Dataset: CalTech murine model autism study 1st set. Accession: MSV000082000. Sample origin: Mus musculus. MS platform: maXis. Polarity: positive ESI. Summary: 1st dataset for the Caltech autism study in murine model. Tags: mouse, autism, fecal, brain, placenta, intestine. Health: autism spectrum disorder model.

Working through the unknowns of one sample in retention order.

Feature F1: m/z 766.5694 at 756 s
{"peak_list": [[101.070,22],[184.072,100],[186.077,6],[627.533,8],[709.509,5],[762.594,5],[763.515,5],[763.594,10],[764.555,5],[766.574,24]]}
Ion formula probably C44H81NO7P+. Likely class: Glycerophospholipids. This scan alone may not settle the call.
Assigned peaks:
184.072: C5H15NO4P+
627.533: C41H71O4+
709.509: C41H74O7P+ (loss of C3H7N)
766.574: precursor

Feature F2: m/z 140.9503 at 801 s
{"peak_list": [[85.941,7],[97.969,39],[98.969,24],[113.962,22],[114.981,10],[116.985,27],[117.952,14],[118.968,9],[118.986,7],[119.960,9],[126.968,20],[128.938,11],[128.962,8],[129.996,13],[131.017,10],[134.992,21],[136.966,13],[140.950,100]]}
Reads as inorganic or metal-containing ion.

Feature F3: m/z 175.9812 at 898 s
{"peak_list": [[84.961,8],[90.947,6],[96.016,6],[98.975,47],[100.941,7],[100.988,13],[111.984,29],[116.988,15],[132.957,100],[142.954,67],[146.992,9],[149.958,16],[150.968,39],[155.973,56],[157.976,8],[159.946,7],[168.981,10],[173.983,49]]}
Reads as inorganic or metal-containing ion.

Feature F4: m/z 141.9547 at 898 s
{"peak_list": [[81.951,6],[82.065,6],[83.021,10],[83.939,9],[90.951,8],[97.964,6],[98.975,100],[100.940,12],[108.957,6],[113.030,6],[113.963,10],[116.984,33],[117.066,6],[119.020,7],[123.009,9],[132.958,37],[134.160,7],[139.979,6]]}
Reads as inorganic or metal-containing ion.

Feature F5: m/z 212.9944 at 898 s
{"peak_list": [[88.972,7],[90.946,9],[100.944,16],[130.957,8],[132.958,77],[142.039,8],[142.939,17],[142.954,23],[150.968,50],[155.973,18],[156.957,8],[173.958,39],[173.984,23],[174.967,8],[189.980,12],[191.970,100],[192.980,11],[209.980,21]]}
Reads as inorganic or metal-containing ion.

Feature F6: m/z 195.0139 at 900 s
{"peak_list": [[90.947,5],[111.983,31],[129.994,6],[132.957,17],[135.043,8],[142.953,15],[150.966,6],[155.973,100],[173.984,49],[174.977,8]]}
Reads as inorganic or metal-containing ion.

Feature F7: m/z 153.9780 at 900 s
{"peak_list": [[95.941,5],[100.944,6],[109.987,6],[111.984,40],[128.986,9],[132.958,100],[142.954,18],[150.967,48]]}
Reads as inorganic or metal-containing ion.
